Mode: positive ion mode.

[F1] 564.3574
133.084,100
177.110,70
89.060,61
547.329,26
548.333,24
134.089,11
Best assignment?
Ion formula C24H54NO13+; adduct and structure open. A better scan would help confirm this. Much of the strong signal is not assigned to this ion. Elutes at 3.3 min.

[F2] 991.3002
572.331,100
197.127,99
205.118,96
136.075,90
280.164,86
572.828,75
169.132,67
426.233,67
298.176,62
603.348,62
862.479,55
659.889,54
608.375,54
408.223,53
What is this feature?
No confident match or formula. Elutes at 4.5 min.

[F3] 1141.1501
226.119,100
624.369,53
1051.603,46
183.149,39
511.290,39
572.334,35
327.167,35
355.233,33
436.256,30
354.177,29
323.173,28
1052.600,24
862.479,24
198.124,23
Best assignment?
Not annotated. Elutes at 4.8 min.

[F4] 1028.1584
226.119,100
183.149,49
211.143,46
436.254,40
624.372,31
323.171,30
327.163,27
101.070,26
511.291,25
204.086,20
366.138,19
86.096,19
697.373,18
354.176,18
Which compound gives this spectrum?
Fragments with one fitting formula: 101.070 C4H9N2O+, 86.096 C5H12N+. Elutes at 5.0 min.

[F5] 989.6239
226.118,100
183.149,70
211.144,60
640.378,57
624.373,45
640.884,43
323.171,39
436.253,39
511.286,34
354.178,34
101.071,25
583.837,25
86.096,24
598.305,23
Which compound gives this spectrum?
Fragments with one fitting formula: 101.071 C4H9N2O+, 86.096 C5H12N+. Elutes at 5.0 min.

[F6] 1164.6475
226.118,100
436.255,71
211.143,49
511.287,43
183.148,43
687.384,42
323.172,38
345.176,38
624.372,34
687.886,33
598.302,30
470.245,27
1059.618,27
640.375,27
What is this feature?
Not annotated. Elutes at 5.0 min.

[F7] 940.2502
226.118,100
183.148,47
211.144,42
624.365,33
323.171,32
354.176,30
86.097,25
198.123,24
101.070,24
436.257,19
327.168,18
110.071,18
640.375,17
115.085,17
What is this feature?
Fragments with one fitting formula: 101.070 C4H9N2O+, 86.097 C5H12N+. Elutes at 5.0 min.

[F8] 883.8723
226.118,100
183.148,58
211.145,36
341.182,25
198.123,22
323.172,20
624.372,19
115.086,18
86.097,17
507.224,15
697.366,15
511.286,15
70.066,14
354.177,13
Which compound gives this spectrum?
Fragments with one fitting formula: 115.086 C5H11N2O+, 86.097 C5H12N+, 70.066 C4H8N+. Elutes at 5.1 min.

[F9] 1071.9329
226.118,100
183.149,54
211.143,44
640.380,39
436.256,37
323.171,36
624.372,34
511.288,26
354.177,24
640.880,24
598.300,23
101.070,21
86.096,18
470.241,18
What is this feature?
Fragments with one fitting formula: 101.070 C4H9N2O+, 86.096 C5H12N+. Elutes at 5.1 min.

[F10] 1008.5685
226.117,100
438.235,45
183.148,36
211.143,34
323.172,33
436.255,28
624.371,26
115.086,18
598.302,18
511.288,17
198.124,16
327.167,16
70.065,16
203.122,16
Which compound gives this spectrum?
Fragments with one fitting formula: 115.086 C5H11N2O+, 70.065 C4H8N+. Elutes at 5.1 min.

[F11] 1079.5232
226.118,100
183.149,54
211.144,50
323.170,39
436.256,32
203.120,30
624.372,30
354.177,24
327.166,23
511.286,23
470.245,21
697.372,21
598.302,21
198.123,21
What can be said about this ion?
No annotation. Elutes at 5.1 min.

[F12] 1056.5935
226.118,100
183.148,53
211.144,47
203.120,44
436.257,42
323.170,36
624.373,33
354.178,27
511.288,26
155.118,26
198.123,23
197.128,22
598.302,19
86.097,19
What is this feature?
Fragments with one fitting formula: 86.097 C5H12N+. Elutes at 5.1 min.

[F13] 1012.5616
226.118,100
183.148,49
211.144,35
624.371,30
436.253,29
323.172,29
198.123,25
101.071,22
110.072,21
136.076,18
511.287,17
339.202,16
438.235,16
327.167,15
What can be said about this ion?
Fragments with one fitting formula: 101.071 C4H9N2O+. Elutes at 5.1 min.

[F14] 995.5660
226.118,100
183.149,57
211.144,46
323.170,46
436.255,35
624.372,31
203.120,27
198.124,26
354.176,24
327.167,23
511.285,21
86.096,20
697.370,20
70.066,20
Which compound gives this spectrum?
Fragments with one fitting formula: 86.096 C5H12N+, 70.066 C4H8N+. Elutes at 5.1 min.

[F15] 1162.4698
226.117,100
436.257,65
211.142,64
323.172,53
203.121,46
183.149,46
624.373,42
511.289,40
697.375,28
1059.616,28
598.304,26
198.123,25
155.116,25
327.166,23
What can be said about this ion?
Not annotated. Elutes at 5.1 min.

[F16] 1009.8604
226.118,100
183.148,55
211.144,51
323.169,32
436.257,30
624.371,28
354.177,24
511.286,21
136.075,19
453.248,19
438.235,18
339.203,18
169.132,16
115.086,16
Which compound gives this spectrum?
Fragments with one fitting formula: 115.086 C5H11N2O+. Elutes at 5.1 min.

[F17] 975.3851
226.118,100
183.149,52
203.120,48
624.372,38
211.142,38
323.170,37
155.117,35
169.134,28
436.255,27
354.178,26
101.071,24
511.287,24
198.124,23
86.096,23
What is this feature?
Fragments with one fitting formula: 169.134 C9H17N2O+, 101.071 C4H9N2O+, 86.096 C5H12N+. Elutes at 5.1 min.

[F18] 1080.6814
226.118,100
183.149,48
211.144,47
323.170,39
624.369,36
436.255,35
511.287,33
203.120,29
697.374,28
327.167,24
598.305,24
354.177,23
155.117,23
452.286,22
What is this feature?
Unassigned. Elutes at 5.1 min.

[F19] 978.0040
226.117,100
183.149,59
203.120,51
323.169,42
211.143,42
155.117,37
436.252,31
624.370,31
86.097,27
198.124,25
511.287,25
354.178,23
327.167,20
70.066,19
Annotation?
Fragments with one fitting formula: 86.097 C5H12N+, 70.066 C4H8N+. Elutes at 5.1 min.

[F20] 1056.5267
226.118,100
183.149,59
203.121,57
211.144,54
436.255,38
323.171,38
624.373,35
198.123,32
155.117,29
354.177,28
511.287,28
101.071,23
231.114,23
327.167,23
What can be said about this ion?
Fragments with one fitting formula: 101.071 C4H9N2O+. Elutes at 5.2 min.

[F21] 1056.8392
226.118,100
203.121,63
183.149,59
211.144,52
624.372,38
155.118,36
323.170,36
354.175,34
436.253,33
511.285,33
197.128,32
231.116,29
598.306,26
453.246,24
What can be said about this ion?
No confident match or formula. Elutes at 5.2 min.

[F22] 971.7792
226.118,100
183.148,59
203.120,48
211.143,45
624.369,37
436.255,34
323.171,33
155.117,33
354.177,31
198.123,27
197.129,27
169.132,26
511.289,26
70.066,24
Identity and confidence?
Not annotated. Elutes at 5.2 min.

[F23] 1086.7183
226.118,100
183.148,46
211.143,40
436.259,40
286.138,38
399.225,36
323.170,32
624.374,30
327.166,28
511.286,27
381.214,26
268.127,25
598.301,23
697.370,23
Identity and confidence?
No annotation. Elutes at 5.2 min.

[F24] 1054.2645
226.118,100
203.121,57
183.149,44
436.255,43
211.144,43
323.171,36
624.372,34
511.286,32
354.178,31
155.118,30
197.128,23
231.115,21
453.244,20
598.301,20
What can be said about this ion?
Not annotated. Elutes at 5.2 min.

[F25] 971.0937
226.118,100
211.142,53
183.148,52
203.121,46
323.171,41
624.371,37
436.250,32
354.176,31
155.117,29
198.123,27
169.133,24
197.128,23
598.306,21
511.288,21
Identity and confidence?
No confident match or formula. Elutes at 5.3 min.

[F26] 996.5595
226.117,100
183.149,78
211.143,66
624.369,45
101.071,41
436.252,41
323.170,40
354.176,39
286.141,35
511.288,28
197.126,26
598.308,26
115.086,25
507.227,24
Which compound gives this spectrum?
Fragments with one fitting formula: 115.086 C5H11N2O+, 101.071 C4H9N2O+. Elutes at 5.3 min.

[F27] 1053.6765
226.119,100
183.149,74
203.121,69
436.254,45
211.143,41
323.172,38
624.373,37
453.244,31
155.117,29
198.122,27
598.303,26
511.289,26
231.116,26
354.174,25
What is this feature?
No annotation. Elutes at 5.3 min.

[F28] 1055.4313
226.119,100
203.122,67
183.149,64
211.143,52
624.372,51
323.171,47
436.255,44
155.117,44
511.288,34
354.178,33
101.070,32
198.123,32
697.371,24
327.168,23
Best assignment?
Fragments with one fitting formula: 101.070 C4H9N2O+. Elutes at 5.3 min.

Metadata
Species: Homo sapiens
MS platform: maXis
Study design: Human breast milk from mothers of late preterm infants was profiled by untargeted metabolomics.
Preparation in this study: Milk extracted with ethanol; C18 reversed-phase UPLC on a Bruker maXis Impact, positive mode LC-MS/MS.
Sample metadata: method: C18 RP-UPLC, positive mode, Bruker maXis Impact; clinical group: healthy; material: breast milk; extract: ethanol
